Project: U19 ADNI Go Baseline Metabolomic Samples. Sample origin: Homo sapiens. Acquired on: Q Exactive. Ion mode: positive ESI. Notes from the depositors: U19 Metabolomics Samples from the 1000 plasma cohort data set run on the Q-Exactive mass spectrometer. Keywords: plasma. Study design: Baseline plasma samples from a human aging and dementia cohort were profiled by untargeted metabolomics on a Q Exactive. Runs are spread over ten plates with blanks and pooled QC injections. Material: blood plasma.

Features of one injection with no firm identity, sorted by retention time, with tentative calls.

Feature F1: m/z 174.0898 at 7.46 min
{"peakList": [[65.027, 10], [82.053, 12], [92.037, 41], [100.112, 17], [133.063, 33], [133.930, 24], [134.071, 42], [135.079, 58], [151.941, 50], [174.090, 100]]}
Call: Low-mass fragments fit 134.071 C7H8N3+. No confident formula. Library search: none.

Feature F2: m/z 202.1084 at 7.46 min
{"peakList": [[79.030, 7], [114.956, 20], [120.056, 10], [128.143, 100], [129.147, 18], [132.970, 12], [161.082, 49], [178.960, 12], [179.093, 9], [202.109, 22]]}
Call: Ion formula C10H12N5+; adduct and structure open. A better scan would help confirm this. Much of the strong signal is not assigned to this ion.

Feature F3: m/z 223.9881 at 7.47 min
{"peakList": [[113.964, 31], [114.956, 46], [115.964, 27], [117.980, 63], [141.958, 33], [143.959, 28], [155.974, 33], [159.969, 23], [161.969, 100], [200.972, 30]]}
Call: Likely inorganic or metal-containing ion. Estimated probability 0.80.

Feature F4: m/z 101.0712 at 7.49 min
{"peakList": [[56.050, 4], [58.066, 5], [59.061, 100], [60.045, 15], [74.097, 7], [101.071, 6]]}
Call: C4H9N2O+; most likely C4H8N2O as [M+H]+. No structure assigned. Estimated probability 0.78.
Possible structures for C4H8N2O [M+H]+ (probability): N-(1-aminoethenyl)acetamide, C=C(N)NC(C)=O: 0.19; N-(methyliminomethyl)acetamide, CN=CNC(C)=O: 0.07; not listed: 0.74
Peaks: 56.050: C3H6N+ loss of CH3NO; 58.066: C3H8N+ loss of HNCO; 59.061: C2H7N2+ loss of C2H2O; 60.045: C2H6NO+ loss of C2H3N; 101.071: C4H9N2O+ precursor

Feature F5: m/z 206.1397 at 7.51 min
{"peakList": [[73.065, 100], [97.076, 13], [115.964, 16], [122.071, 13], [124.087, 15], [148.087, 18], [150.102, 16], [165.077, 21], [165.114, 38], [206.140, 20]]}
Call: Ion formula probably C10H16N5+. A better scan would help confirm this.

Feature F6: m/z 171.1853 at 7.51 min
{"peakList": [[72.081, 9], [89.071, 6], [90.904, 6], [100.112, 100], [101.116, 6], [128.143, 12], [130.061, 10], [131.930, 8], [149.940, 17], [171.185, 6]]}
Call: C10H23N2+; most likely C10H22N2 as [M+H]+. No structure assigned. Estimated probability 0.90.
Peaks: 72.081: C4H10N+ loss of C6H13N; 100.112: C6H14N+ loss of C4H9N; 128.143: C8H18N+ loss of C2H5N; 171.185: C10H23N2+ precursor

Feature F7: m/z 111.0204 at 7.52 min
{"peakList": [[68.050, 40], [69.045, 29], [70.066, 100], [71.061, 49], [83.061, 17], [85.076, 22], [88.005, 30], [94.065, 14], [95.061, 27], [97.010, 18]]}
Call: No confident formula. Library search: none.

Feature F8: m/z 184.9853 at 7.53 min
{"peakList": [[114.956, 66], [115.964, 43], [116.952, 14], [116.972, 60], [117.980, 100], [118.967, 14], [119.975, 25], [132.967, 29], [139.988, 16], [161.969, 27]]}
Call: Likely inorganic or metal-containing ion. A better scan would help confirm this. Estimated probability 0.78.

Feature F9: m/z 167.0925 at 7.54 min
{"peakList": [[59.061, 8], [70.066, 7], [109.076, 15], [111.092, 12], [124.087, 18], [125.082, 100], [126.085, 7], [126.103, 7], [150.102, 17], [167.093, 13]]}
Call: C7H11N4O+; most likely C7H10N4O as [M+H]+. No structure assigned. Class: Organonitrogen compounds. Estimated probability 0.89.
Possible structures for C7H10N4O [M+H]+ (probability): CC(=O)Nc1nc(C)nc(C)n1 (in silico): 0.09; CC(=O)Nc1nnc(C)c(C)n1 (in silico): 0.05; N-(4-amino-2-methylpyrimidin-5-yl)acetamide, CC(=O)Nc1cnc(C)nc1N: 0.04; not listed: 0.82
Peaks: 59.061: C2H7N2+; 70.066: C4H8N+ loss of C3H3N3O; 109.076: C6H9N2+ loss of CH2N2O; 111.092: C6H11N2+ loss of CN2O; 124.087: C6H10N3+ loss of HNCO; 125.082: C5H9N4+ loss of C2H2O; 167.093: C7H11N4O+ precursor

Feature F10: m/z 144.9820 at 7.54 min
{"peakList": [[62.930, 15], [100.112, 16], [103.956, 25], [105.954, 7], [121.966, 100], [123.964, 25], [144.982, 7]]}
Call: Likely inorganic or metal-containing ion. Estimated probability 0.80.

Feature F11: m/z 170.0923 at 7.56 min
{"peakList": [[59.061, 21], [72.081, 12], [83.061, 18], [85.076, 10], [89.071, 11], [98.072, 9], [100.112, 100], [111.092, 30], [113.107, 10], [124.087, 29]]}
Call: C7H12N3O2+; most likely C7H11N3O2 as [M+H]+. No structure assigned. Estimated probability 0.78.
Possible structures (probability): 1-Methyl-L-histidine, Cn1cnc(CC(N)C(=O)O)c1 as [M+H]+: 0.06; 3-methylhistidine, C[n+]1c[nH]cc1CC(N)C(=O)O as [M+H]+: 0.06; 2-(1H-imidazol-5-ylmethylamino)propanoic acid, CC(NCc1cnc[nH]1)C(=O)O as [M+H]+: 0.04; not listed: 0.84
Peaks: 59.061: C2H7N2+; 72.081: C4H10N+ loss of C3H2N2O2; 83.061: C4H7N2+ loss of C3H5NO2; 85.076: C4H9N2+ loss of C3H3NO2; 89.071: C3H9N2O+ loss of C4H3NO; 98.072: C4H8N3+ loss of C3H4O2; 111.092: C6H11N2+ loss of CHNO2; 124.087: C6H10N3+ loss of CH2O2

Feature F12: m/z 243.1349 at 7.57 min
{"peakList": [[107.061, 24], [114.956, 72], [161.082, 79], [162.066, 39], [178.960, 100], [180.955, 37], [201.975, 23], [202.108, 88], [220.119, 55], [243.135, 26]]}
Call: Ion formula C12H15N6+; adduct and structure open. Another ion of the same compound would help confirm this. Much of the strong signal is not assigned to this ion.

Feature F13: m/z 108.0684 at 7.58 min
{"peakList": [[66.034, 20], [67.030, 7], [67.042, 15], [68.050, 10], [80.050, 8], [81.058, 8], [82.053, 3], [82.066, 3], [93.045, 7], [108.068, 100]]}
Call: Neutral losses: HCN to 81.058. Low-mass fragments fit 93.045 C5H5N2+, 80.050 C5H6N+. No confident formula. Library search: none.

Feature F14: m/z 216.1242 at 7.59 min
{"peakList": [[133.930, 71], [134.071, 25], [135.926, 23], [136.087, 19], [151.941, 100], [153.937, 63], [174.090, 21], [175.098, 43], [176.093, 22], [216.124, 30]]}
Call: Ion formula probably C11H14N5+. A better scan would help confirm this. Much of the strong signal is not assigned to this ion.

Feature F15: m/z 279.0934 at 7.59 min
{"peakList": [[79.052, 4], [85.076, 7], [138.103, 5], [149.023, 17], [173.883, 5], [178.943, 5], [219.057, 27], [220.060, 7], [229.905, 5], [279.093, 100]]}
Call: Ion formula C18H16OP+; adduct and structure open. A better scan would help confirm this.

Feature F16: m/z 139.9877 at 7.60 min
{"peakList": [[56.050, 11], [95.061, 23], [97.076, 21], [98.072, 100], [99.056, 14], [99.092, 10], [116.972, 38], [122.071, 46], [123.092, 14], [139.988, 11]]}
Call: Likely inorganic or metal-containing ion. A better scan would help confirm this. Estimated probability 0.78.

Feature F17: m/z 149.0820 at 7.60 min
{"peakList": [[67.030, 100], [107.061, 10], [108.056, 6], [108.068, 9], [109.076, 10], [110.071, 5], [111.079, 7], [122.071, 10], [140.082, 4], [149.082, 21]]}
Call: C7H9N4+; most likely C7H8N4 as [M+H]+. No structure assigned. Estimated probability 0.80.
Possible structures for C7H8N4 [M+H]+ (probability): (2,6-dimethylpyrimidin-4-yl)cyanamide, Cc1cc(NC#N)nc(C)n1: 0.23; (4,6-Dimethylpyrimidin-2-yl)cyanamide, Cc1cc(C)nc(NC#N)n1: 0.14; 5,7-dimethyl-[1,2,4]triazolo[1,5-a]pyrimidine, Cc1cc(C)n2ncnc2n1: 0.10; not listed: 0.53
Peaks: 67.030: C3H3N2+ loss of C4H6N2; 107.061: C6H7N2+ loss of CH2N2; 108.056: C5H6N3+ loss of C2H3N; 109.076: C6H9N2+ loss of CN2; 110.071: C5H8N3+ loss of C2HN; 122.071: C6H8N3+ loss of HCN; 149.082: C7H9N4+ precursor

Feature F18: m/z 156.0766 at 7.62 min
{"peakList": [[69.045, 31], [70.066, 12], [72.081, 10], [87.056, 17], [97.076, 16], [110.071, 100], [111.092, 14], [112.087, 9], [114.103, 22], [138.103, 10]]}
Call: Tentatively histidine, NC(Cc1c[nH]cn1)C(=O)O (C6H9N3O2, [M+H]+). Estimated probability 0.63.
Possible structures for C6H9N3O2 [M+H]+ (probability): histidine, NC(Cc1c[nH]cn1)C(=O)O: 0.63; not listed: 0.37
Peaks: 69.045: C3H5N2+ loss of C3H5NO2; 70.066: C4H8N+ loss of C2H2N2O2; 72.081: C4H10N+ loss of C2N2O2; 87.056: C3H7N2O+ loss of C3H3NO; 97.076: C5H9N2+ loss of CHNO2; 110.071: C5H8N3+ loss of CH2O2; 112.087: C5H10N3+ loss of CO2

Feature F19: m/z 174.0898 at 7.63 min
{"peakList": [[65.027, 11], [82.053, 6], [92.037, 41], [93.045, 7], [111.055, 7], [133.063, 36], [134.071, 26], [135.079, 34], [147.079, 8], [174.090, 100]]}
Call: Neutral losses: HCN to 147.079. Low-mass fragments fit 134.071 C7H8N3+. No confident formula. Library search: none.

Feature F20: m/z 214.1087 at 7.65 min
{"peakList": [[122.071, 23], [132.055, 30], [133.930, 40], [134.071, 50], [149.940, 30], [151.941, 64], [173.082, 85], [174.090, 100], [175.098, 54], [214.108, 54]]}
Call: Ion formula probably C11H12N5+. A better scan would help confirm this. Estimated probability 0.83.
Peaks: 122.071: C6H8N3+ loss of C5H4N2; 132.055: C7H6N3+ loss of C4H6N2; 134.071: C7H8N3+ loss of C4H4N2; 173.082: C9H9N4+ loss of C2H3N; 174.090: C9H10N4+•; 175.098: C9H11N4+ loss of C2HN; 214.108: C11H12N5+ precursor

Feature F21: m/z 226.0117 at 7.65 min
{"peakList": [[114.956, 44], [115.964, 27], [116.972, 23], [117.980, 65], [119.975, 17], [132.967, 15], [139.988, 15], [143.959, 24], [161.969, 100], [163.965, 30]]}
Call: Likely inorganic or metal-containing ion. Estimated probability 0.80.

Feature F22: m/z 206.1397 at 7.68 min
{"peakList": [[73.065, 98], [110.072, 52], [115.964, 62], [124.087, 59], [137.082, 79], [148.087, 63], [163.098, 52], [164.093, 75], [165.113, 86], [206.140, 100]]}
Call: Ion formula probably C10H16N5+. Estimated probability 0.68.
Peaks: 110.072: C5H8N3+ loss of C5H8N2; 124.087: C6H10N3+ loss of C4H6N2; 137.082: C6H9N4+ loss of C4H7N; 148.087: C8H10N3+ loss of C2H6N2; 163.098: C8H11N4+ loss of C2H5N; 164.093: C7H10N5+ loss of C3H6; 165.113: C8H13N4+ loss of C2H3N; 206.140: C10H16N5+ precursor

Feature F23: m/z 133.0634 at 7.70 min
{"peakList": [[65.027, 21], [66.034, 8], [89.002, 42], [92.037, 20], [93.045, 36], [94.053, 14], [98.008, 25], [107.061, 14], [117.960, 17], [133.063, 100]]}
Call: Low-mass fragments fit 93.045 C5H5N2+. No confident formula. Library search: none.

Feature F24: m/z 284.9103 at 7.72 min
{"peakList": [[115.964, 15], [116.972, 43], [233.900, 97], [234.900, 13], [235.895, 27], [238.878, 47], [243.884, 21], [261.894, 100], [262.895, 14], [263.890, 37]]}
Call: Likely inorganic or metal-containing ion. Estimated probability 0.80.

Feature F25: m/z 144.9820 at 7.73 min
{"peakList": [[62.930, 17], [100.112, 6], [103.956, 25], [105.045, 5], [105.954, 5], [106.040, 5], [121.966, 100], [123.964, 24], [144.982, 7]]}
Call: Likely inorganic or metal-containing ion. Estimated probability 0.80.

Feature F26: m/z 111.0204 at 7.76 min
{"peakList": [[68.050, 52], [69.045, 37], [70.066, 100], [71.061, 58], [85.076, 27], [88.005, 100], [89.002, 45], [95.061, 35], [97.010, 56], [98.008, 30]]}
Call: No confident formula. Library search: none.

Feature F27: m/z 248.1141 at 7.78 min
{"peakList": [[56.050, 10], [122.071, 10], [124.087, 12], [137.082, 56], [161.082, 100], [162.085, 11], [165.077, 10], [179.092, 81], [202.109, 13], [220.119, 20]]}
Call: Neutral losses: CO to 220.119, CH2O2 to 202.109. Candidate ion formulas, none certain: C11H14N5O2+ (85% of fragment height). The first would be C11H13N5O2 as [M+H]+. Under C11H14N5O2+: main product ions: 220.119 C10H14N5O+, 202.109 C10H12N5+, 179.092 C8H11N4O+, 165.077 C7H9N4O+, 161.082 C8H9N4+, 137.082 C6H9N4+, 124.087 C6H10N3+, 122.071 C6H8N3+, 56.050 C3H6N+. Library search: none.

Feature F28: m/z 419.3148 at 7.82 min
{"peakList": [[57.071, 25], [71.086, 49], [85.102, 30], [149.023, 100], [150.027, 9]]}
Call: Low-mass fragments fit 149.023 C8H5O3+, 85.102 C6H13+. No confident formula. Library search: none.

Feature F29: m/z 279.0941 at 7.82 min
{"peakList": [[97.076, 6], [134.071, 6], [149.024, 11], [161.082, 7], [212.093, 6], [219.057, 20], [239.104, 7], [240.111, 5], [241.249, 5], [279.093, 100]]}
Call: Ion formula probably C18H16OP+. A better scan would help confirm this.

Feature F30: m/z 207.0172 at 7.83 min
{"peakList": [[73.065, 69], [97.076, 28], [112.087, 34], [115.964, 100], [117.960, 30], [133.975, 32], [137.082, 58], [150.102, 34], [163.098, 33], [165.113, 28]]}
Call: No confident formula. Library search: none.
